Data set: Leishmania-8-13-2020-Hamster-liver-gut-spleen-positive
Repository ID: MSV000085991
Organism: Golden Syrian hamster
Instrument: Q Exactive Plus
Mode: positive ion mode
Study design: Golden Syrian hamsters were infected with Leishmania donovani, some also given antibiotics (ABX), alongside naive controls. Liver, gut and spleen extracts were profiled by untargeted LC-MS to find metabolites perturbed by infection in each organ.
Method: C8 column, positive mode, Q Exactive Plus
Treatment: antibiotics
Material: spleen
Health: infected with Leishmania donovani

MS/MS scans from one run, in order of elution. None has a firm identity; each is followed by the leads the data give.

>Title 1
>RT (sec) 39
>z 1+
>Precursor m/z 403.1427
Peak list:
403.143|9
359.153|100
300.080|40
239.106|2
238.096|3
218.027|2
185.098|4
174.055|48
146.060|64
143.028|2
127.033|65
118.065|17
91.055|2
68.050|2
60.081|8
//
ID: Low-mass fragments fit 118.065 C8H8N+, 60.081 C3H10N+. Formula candidates: C19H23N4O4S+, score 0.69. Top candidate: [M+H]+ of C19H22N4O4S.

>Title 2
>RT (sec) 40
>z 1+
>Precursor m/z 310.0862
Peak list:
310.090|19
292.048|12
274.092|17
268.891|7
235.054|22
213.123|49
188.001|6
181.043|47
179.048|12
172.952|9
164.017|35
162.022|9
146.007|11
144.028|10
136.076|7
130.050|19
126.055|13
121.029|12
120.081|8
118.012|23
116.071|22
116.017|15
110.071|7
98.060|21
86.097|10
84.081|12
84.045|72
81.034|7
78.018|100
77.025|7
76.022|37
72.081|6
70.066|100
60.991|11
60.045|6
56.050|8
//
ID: Low-mass fragments fit 130.050 C5H8NO3+, 116.071 C5H10NO2+, 98.060 C5H8NO+, 84.045 C4H6NO+, 70.066 C4H8N+. Often a marker: 84.045 (glutamate or glutamine fragment), 70.066 (proline immonium); isomers are possible.

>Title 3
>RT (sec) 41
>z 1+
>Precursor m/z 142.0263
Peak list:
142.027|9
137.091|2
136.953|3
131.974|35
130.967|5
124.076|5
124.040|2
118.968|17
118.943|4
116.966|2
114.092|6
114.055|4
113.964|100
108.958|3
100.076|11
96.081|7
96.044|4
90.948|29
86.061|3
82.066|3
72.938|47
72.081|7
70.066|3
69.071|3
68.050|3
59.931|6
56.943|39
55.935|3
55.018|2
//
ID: Reads as inorganic or metal-containing ion. (p = 0.80)
